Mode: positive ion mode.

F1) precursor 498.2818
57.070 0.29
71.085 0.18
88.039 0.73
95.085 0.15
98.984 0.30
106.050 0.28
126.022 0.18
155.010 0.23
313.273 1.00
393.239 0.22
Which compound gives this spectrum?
A weak lead: LPS 16:0, C22H44NO9P, [M+H]+. A better scan would help confirm this. RT 351 s.
Peak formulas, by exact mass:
57.070 C4H9+
71.085 C5H11+
88.039 C3H6NO2+
95.085 C7H11+
98.984 H4O4P+
106.050 C3H8NO3+
155.010 C3H8O5P+
313.273 C19H37O3+
393.239 C19H38O6P+

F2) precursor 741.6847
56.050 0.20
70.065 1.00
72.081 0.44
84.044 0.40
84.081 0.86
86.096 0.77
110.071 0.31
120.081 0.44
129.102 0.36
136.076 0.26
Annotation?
Ranked ion formulas (unconfirmed): C48H89N2O3+ 0.53. The first would be C48H88N2O3 as [M+H]+. Under C48H89N2O3+: peaks explained: 136.076 C8H10NO+, 129.102 C6H13N2O+, 120.081 C8H10N+, 86.096 C5H12N+, 84.081 C5H10N+, 84.044 C4H6NO+, 72.081 C4H10N+, 70.065 C4H8N+, 56.050 C3H6N+. RT 353 s.

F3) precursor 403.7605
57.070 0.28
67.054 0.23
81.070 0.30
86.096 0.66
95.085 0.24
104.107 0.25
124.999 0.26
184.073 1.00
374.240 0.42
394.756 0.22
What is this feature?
Fragments with one fitting formula: 104.107 C5H14NO+, 95.085 C7H11+, 86.096 C5H12N+, 81.070 C6H9+, 67.054 C5H7+, 57.070 C4H9+. Often a marker: 104.107 (choline); isomers are possible. RT 354 s.

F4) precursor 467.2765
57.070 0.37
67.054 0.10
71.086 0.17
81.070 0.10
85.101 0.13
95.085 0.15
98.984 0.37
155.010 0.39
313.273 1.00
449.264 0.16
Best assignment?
Tentative composition C22H44O8P+. Likely class: Glycerophospholipids. RT 354 s.
Peak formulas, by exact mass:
57.070 C4H9+
67.054 C5H7+
71.086 C5H11+
81.070 C6H9+
85.101 C6H13+
95.085 C7H11+
98.984 H4O4P+
155.010 C3H8O5P+
313.273 C19H37O3+
449.264 C22H42O7P+

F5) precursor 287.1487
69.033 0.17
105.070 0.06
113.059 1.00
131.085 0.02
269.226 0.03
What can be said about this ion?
[M+H]+ of C14H22O6; a weak lead is C=C(C)C(=O)OCCOCCOCCOC(=O)C(=C)C or something close to it. Likely class: Carboxylic acids and derivatives. RT 362 s.
Peak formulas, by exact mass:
69.033 C4H5O+
105.070 C8H9+
113.059 C6H9O2+
Chance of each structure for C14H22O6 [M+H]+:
C=C(C)C(=O)OCCOCCOCCOC(=O)C(=C)C 42%
none of these 58%

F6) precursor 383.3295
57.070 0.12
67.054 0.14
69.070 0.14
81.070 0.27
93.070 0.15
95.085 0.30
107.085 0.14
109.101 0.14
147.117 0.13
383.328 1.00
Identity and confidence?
Ranked ion formulas (unconfirmed): C27H43O+ 0.86. Under C27H43O+: fragment formulas: 147.117 C11H15+, 109.101 C8H13+, 107.085 C8H11+, 95.085 C7H11+, 93.070 C7H9+, 81.070 C6H9+, 69.070 C5H9+, 67.054 C5H7+, 57.070 C4H9+. RT 372 s.

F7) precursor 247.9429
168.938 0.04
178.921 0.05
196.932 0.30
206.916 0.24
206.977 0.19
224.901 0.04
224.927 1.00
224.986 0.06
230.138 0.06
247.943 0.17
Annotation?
Reads as inorganic or metal-containing ion. RT 385 s.

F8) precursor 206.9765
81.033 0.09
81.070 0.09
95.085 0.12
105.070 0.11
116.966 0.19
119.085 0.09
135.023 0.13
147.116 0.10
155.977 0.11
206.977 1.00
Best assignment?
Unassigned. RT 401 s.

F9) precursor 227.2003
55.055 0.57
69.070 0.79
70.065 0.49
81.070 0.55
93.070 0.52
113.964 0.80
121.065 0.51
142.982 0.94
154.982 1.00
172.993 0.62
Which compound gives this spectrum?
Fragments with one fitting formula: 81.070 C6H9+, 69.070 C5H9+, 55.055 C4H7+. RT 424 s.

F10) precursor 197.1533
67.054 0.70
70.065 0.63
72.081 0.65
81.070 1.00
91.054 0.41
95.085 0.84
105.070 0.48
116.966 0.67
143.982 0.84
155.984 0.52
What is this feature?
Fragments with one fitting formula: 95.085 C7H11+, 81.070 C6H9+, 67.054 C5H7+. RT 432 s.

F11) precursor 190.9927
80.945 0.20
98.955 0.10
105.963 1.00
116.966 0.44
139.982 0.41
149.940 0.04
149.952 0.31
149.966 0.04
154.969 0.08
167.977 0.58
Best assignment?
Reads as inorganic or metal-containing ion. RT 450 s.

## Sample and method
Species: Mus musculus
Instrument: Q Exactive
Health: Chagas disease (infected)
Material: stomach tissue
Time: 12 days
Method: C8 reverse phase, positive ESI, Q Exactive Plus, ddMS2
Stomach position: middle
Data set: Mice GIMap Stomach Positive
